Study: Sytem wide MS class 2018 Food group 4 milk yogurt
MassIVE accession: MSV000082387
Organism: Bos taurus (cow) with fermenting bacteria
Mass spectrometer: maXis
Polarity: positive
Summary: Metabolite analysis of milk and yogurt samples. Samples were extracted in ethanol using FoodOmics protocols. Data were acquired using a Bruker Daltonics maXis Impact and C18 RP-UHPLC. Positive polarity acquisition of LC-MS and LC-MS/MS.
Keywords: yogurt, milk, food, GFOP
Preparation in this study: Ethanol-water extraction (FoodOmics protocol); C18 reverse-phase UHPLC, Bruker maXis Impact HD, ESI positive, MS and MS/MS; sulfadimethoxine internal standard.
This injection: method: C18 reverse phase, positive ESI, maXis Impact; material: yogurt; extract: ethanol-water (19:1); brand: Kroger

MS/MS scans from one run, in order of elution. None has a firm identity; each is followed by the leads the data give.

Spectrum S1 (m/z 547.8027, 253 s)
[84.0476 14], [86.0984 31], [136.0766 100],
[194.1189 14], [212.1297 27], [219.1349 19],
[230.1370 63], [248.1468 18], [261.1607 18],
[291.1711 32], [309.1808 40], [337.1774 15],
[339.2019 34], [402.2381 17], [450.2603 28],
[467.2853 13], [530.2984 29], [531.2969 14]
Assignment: Low-mass fragments fit 136.0766 C8H10NO+. Possible markers: 136.0766 (tyrosine immonium).

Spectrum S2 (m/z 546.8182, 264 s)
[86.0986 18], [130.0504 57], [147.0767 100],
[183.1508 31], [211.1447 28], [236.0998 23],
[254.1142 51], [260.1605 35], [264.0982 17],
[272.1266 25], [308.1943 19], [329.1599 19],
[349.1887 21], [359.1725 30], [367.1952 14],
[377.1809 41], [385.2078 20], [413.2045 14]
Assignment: Low-mass fragments fit 147.0767 C5H11N2O3+, 130.0504 C5H8NO3+.

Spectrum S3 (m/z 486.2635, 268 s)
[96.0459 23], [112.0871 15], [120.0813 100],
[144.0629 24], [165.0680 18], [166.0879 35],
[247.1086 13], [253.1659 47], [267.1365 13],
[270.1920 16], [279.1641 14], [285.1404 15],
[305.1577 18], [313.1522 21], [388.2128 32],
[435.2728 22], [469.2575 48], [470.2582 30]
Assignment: Low-mass fragments fit 120.0813 C8H10N+, 112.0871 C5H10N3+. Possible markers: 120.0813 (phenylalanine immonium).

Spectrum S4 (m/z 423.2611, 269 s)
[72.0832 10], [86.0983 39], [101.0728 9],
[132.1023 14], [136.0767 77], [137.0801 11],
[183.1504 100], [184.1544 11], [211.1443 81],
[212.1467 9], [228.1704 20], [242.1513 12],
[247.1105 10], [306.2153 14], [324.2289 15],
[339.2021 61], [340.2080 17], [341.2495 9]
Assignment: Low-mass fragments fit 136.0767 C8H10NO+, 132.1023 C6H14NO2+. Possible markers: 136.0767 (tyrosine immonium).

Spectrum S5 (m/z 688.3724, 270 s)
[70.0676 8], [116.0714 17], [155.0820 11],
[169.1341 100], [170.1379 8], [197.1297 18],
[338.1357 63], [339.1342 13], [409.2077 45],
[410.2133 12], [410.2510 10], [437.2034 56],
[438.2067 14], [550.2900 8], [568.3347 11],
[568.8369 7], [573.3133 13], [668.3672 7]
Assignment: Low-mass fragments fit 169.1341 C9H17N2O+, 155.0820 C7H11N2O2+, 116.0714 C5H10NO2+.

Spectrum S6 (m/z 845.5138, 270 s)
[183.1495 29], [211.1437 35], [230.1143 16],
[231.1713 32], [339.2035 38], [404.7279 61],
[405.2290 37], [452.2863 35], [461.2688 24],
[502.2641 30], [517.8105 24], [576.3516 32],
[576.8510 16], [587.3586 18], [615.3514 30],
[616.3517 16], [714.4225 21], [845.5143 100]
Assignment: Unknown.

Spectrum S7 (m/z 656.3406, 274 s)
[101.0725 30], [130.0666 23], [132.0806 11] "C9H10N+",
[132.1031 10] "C6H14NO2+", [211.1457 8] "C11H19N2O2+", [231.1727 10],
[270.1241 42] "C15H16N3O2+", [280.1109 8], [297.1198 41] "C12H17N4O5+",
[298.1216 66], [299.1213 9], [309.1227 12],
[315.1465 23] "C16H19N4O3+", [398.1862 12] "C22H26N2O5+•", [426.1791 100] "C21H24N5O5+",
[427.1796 27], [497.2501 9], [525.2499 9]
Assignment: Ion C32H46N7O8+, likely [M+H]+ of C32H45N7O8; structure open. Confidence 0.89.
Structure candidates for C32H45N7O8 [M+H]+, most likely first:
- CC(C)CC(NC(=O)C(NC(=O)C(CCC(N)=O)NC(=O)C(Cc1c[nH]c2ccccc12)NC(=O)C1CCC(=O)N1)C(C)C)C(=O)O (in silico), p=11%
- CCC(C)C(NC(=O)C(NC(=O)C(CCC(N)=O)NC(=O)C(Cc1c[nH]c2ccccc12)NC(=O)C1CCC(=O)N1)C(C)C)C(=O)O (in silico), p=6%
- none of these, p=83%

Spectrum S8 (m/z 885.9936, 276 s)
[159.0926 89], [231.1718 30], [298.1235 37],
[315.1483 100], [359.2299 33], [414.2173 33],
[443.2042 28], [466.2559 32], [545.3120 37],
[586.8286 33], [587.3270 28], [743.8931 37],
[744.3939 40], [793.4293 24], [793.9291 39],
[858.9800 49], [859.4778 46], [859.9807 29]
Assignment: Low-mass fragments fit 159.0926 C10H11N2+. Possible markers: 159.0926 (tryptophan immonium).

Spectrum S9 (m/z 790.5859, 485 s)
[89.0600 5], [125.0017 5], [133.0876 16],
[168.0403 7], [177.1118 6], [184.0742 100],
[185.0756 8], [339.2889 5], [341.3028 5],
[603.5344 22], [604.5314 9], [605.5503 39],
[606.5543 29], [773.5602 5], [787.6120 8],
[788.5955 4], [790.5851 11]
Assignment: Low-mass fragments fit 168.0403 C6H6N3O3+, 89.0600 C4H9O2+.

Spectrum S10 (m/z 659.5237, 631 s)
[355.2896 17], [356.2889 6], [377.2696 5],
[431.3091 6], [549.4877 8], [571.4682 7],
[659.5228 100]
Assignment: The ion is C39H72NaO6+. This scan alone may not settle the call.
